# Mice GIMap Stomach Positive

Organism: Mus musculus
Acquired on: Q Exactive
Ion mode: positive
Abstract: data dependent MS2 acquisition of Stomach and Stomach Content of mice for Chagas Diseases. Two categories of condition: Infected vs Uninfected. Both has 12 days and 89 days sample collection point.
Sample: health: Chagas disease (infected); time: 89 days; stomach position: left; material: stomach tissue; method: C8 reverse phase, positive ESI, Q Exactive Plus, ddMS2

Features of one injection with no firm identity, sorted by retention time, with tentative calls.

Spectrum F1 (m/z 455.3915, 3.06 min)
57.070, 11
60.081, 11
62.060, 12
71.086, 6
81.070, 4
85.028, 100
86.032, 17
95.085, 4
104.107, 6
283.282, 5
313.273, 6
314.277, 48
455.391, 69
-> Fragments with one fitting formula: 104.107 C5H14NO+, 85.028 C4H5O2+, 71.086 C5H11+, 62.060 C2H8NO+, 60.081 C3H10N+, 57.070 C4H9+.

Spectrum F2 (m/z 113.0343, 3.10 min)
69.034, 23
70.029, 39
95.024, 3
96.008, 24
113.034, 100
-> Tentatively Uracil, O=c1cc[nH]c(=O)[nH]1 or a related isomer (C4H4N2O2, [M+H]+). Likely class: Diazines. Confidence 0.58.
Candidates for C4H4N2O2 [M+H]+, with the chance of each: 40% Uracil, O=c1cc[nH]c(=O)[nH]1; 60% something else
Fragment ions: m/z 70.029 C3H4NO+ loss of HNCO; m/z 95.024 C4H3N2O+ loss of H2O; m/z 96.008 C4H2NO2+ loss of NH3; m/z 113.034 C4H5N2O2+ precursor

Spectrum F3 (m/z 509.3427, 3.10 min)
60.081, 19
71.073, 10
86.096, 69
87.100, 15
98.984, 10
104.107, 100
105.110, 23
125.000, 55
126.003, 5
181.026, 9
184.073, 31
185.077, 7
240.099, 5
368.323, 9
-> Fragments with one fitting formula: 104.107 C5H14NO+, 86.096 C5H12N+, 60.081 C3H10N+.

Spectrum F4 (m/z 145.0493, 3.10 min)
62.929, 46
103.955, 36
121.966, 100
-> Best ion formula, uncertain: C6H9O4+. Much of the strong signal is not assigned to this ion.

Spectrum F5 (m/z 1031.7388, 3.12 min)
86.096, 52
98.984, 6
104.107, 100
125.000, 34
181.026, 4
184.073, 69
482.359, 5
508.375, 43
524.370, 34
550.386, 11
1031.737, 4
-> Fragments with one fitting formula: 104.107 C5H14NO+, 86.096 C5H12N+.

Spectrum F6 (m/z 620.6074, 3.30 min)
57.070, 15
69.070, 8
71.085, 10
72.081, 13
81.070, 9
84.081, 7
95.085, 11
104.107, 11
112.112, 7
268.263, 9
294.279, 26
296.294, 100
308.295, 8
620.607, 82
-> Fragments with one fitting formula: 112.112 C7H14N+, 104.107 C5H14NO+, 95.085 C7H11+, 84.081 C5H10N+, 81.070 C6H9+, 72.081 C4H10N+, 71.085 C5H11+, 69.070 C5H9+, 57.070 C4H9+. Ranked ion formulas (unconfirmed): C39H78N3O2+ 0.38.

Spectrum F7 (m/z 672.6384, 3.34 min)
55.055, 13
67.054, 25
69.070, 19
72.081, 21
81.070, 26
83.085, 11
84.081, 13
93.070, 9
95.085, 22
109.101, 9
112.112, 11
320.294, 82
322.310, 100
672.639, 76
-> Best ion formula, uncertain: C43H82N3O2+. Confidence 0.67.
Candidates for C43H81N3O2 [M+H]+, with the chance of each: 19% CCCCCC=CCC=CCCCCCCCC(=O)NCCCCNCCCNC(=O)CCCCCCCC=CCCCCCCCC (in silico); 81% something else
Fragment ions: m/z 55.055 C4H7+; m/z 67.054 C5H7+; m/z 69.070 C5H9+; m/z 72.081 C4H10N+; m/z 81.070 C6H9+; m/z 83.085 C6H11+; m/z 84.081 C5H10N+; m/z 93.070 C7H9+; m/z 95.085 C7H11+; m/z 109.101 C8H13+; m/z 112.112 C7H14N+; m/z 320.294 C21H38NO+; m/z 322.310 C21H40NO+; m/z 672.639 C43H82N3O2+ precursor

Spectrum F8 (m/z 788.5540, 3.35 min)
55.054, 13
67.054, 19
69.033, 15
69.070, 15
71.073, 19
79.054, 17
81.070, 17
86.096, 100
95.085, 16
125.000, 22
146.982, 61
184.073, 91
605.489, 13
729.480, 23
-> Best ion formula, uncertain: C44H80NNaO7P+. Likely class: Glycerophospholipids. Confidence 0.89.
Fragment ions: m/z 55.054 C4H7+; m/z 67.054 C5H7+; m/z 69.033 C4H5O+; m/z 69.070 C5H9+; m/z 79.054 C6H7+; m/z 81.070 C6H9+; m/z 86.096 C5H12N+; m/z 95.085 C7H11+; m/z 146.982 C2H5NaO4P+; m/z 729.480 C41H71NaO7P+ loss of C3H9N

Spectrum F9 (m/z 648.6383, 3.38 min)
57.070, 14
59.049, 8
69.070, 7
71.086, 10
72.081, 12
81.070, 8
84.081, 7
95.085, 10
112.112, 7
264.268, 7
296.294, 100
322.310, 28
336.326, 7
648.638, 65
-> Best ion formula, uncertain: C41H82N3O2+. Confidence 0.69.
Candidates for C41H81N3O2 [M+H]+, with the chance of each: 18% CCCCCCCCC=CCCCCCCCC(=O)NCCCCNCCCNC(=O)CCCCCCCCCCCCCCC (in silico); 82% something else
Fragment ions: m/z 57.070 C4H9+; m/z 59.049 C3H7O+; m/z 69.070 C5H9+; m/z 71.086 C5H11+; m/z 72.081 C4H10N+; m/z 81.070 C6H9+; m/z 84.081 C5H10N+; m/z 95.085 C7H11+; m/z 112.112 C7H14N+; m/z 264.268 C18H34N+; m/z 296.294 C19H38NO+; m/z 322.310 C21H40NO+; m/z 336.326 C22H42NO+; m/z 648.638 C41H82N3O2+ precursor

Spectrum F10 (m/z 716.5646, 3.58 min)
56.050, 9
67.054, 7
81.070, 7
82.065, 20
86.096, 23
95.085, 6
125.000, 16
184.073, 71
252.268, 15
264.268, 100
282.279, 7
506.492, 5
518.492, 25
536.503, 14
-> Mass differences fit C6H12O6 to 536.503. Fragments with one fitting formula: 95.085 C7H11+, 86.096 C5H12N+, 82.065 C5H8N+, 81.070 C6H9+, 67.054 C5H7+, 56.050 C3H6N+.

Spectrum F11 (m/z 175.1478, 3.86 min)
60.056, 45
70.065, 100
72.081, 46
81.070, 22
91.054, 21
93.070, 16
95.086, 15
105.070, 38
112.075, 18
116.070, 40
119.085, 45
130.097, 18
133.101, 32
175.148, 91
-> Mass differences fit C3H6 to 133.101, C4H8 to 119.085. Fragments with one fitting formula: 133.101 C10H13+, 119.085 C9H11+, 105.070 C8H9+, 95.086 C7H11+, 93.070 C7H9+, 91.054 C7H7+, 81.070 C6H9+.

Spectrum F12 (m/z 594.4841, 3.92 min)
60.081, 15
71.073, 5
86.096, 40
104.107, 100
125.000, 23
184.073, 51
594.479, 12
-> Probably LPC O-24:0, C32H68NO6P, as [M+H]+. Confidence 0.78.
Fragment ions: m/z 60.081 C3H10N+; m/z 86.096 C5H12N+; m/z 104.107 C5H14NO+; m/z 125.000 C2H6O4P+; m/z 184.073 C5H15NO4P+; m/z 594.479 C32H69NO6P+ precursor

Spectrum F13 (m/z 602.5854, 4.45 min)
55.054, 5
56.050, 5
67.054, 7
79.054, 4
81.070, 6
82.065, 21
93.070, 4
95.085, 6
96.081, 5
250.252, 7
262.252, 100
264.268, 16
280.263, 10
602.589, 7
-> Tentatively the lipid Cer 40:2;O2 (C40H77NO3, [M+H-H2O]+). Confidence 0.67.
Fragment ions: m/z 55.054 C4H7+; m/z 56.050 C3H6N+; m/z 67.054 C5H7+; m/z 79.054 C6H7+; m/z 81.070 C6H9+; m/z 82.065 C5H8N+; m/z 93.070 C7H9+; m/z 95.085 C7H11+; m/z 96.081 C6H10N+; m/z 250.252 C17H32N+; m/z 262.252 C18H32N+; m/z 264.268 C18H34N+; m/z 280.263 C18H34NO+; m/z 602.589 C40H76NO2+ precursor

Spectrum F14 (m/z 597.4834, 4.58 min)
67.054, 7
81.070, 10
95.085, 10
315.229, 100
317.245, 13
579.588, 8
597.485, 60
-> C37H66NaO4+; most likely C37H66O4 as [M+Na]+. No structure assigned. Confidence 0.78.
Fragment ions: m/z 67.054 C5H7+; m/z 81.070 C6H9+; m/z 95.085 C7H11+; m/z 315.229 C19H32NaO2+; m/z 317.245 C19H34NaO2+; m/z 597.485 C37H66NaO4+ precursor

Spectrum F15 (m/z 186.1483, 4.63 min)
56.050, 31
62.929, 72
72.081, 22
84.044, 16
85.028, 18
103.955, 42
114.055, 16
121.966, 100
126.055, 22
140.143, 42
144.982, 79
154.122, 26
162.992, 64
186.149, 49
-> Best ion formula, uncertain: C10H20NO2+. Much of the strong signal is not assigned to this ion.

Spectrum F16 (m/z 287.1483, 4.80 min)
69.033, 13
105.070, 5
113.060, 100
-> Tentatively C=C(C)C(=O)OCCOCCOCCOC(=O)C(=C)C or a related isomer (C14H22O6, [M+H]+). Likely class: Carboxylic acids and derivatives. Confidence 0.51.
Candidates for C14H22O6 [M+H]+, with the chance of each: 42% C=C(C)C(=O)OCCOCCOCCOC(=O)C(=C)C; 58% something else
Fragment ions: m/z 69.033 C4H5O+; m/z 105.070 C8H9+; m/z 113.060 C6H9O2+

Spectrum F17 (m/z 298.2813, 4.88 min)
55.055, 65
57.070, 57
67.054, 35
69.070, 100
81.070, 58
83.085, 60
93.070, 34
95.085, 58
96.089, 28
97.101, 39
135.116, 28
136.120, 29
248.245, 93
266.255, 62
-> Tentatively the lipid FA 18:1 methyl ester (C19H36O2, [M+H]+). The selected precursor is its M+1 isotope peak. Confidence 0.56.

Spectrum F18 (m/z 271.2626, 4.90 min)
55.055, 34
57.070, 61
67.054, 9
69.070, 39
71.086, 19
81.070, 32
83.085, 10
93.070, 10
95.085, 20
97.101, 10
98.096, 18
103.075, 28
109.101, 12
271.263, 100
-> Fragments with one fitting formula: 103.075 C5H11O2+, 97.101 C7H13+, 83.085 C6H11+, 71.086 C5H11+, 69.070 C5H9+, 67.054 C5H7+, 57.070 C4H9+, 55.055 C4H7+.

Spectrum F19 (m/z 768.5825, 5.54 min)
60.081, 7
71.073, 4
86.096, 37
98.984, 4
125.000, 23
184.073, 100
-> Fragments with one fitting formula: 86.096 C5H12N+, 60.081 C3H10N+.

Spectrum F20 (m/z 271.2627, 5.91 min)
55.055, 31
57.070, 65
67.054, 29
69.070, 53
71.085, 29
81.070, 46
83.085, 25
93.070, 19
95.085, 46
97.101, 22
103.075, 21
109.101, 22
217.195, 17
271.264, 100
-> Fragments with one fitting formula: 103.075 C5H11O2+, 97.101 C7H13+, 83.085 C6H11+, 71.085 C5H11+, 69.070 C5H9+, 67.054 C5H7+, 57.070 C4H9+, 55.055 C4H7+.

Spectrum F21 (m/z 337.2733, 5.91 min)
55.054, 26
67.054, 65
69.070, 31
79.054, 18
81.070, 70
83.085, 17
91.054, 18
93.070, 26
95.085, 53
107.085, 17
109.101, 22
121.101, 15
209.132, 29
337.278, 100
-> Ranked ion formulas (unconfirmed): C21H37O3+ 0.71. Under C21H37O3+: peaks explained: 121.101 C9H13+, 109.101 C8H13+, 107.085 C8H11+, 95.085 C7H11+, 93.070 C7H9+, 91.054 C7H7+, 83.085 C6H11+, 81.070 C6H9+, 79.054 C6H7+, 69.070 C5H9+, 67.054 C5H7+, 55.054 C4H7+.

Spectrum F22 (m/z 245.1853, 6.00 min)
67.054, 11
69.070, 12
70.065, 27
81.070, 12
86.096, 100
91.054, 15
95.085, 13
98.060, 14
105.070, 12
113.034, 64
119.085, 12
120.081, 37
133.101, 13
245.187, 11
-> [M+H]+ of C12H24N2O3; probably H-Leu-Ile-OH, CCC(C)C(NC(=O)C(N)CC(C)C)C(=O)O or a near isomer. Likely class: Carboxylic acids and derivatives. Confidence 0.71.
Candidates for C12H24N2O3 [M+H]+, with the chance of each: 5% H-Leu-Ile-OH, CCC(C)C(NC(=O)C(N)CC(C)C)C(=O)O; 5% Leucylleucine, CC(C)CC(N)C(=O)NC(CC(C)C)C(=O)O; 5% H-Ile-Leu-OH, CCC(C)C(N)C(=O)NC(CC(C)C)C(=O)O; 4% Isoleucylisoleucine, CCC(C)C(N)C(=O)NC(C(=O)O)C(C)CC; 81% something else
Fragment ions: m/z 67.054 C5H7+; m/z 69.070 C5H9+; m/z 70.065 C4H8N+; m/z 81.070 C6H9+; m/z 86.096 C5H12N+; m/z 91.054 C7H7+; m/z 95.085 C7H11+; m/z 98.060 C5H8NO+; m/z 105.070 C8H9+; m/z 113.034 C4H5N2O2+; m/z 119.085 C9H11+; m/z 120.081 C8H10N+; m/z 133.101 C10H13+; m/z 245.187 C12H25N2O3+ precursor

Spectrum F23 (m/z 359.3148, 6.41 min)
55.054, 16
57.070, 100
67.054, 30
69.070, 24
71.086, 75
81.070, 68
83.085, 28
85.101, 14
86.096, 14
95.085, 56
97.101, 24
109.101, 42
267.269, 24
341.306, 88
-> Mass differences fit H2O to 341.306. Fragments with one fitting formula: 109.101 C8H13+, 97.101 C7H13+, 95.085 C7H11+, 86.096 C5H12N+, 85.101 C6H13+, 83.085 C6H11+, 81.070 C6H9+, 71.086 C5H11+, 69.070 C5H9+, 67.054 C5H7+, 57.070 C4H9+, 55.054 C4H7+.

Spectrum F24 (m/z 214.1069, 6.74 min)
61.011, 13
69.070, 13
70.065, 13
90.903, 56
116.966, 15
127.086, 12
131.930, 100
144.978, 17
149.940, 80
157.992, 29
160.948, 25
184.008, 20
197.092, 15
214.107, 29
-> Best ion formula, uncertain: C10H16NO4+. Much of the strong signal is not assigned to this ion.

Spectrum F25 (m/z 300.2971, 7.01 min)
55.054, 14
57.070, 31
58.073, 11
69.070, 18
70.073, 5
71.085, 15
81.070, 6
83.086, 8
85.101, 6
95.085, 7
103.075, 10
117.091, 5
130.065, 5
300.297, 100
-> Fragments with one fitting formula: 95.085 C7H11+, 85.101 C6H13+, 83.086 C6H11+, 81.070 C6H9+, 71.085 C5H11+, 69.070 C5H9+, 57.070 C4H9+, 55.054 C4H7+.

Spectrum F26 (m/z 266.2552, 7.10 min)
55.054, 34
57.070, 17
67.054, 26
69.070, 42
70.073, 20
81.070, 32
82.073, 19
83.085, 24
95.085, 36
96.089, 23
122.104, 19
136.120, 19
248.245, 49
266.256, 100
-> Mass differences fit H2O to 248.245. Fragments with one fitting formula: 57.070 C4H9+, 55.054 C4H7+.

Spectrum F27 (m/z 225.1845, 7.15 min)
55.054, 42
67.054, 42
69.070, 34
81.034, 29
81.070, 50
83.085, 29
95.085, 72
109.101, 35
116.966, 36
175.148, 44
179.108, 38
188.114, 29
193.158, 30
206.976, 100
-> Mass differences fit CH4O to 193.158. Fragments with one fitting formula: 109.101 C8H13+, 95.085 C7H11+, 83.085 C6H11+, 81.070 C6H9+, 81.034 C5H5O+, 69.070 C5H9+, 67.054 C5H7+, 55.054 C4H7+.

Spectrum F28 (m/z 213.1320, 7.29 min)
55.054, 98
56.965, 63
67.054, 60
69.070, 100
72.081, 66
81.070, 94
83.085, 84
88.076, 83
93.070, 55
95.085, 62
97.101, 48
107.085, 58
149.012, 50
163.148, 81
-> Fragments with one fitting formula: 163.148 C12H19+, 107.085 C8H11+, 97.101 C7H13+, 95.085 C7H11+, 93.070 C7H9+, 88.076 C4H10NO+, 83.085 C6H11+, 81.070 C6H9+, 72.081 C4H10N+, 69.070 C5H9+, 67.054 C5H7+, 55.054 C4H7+.
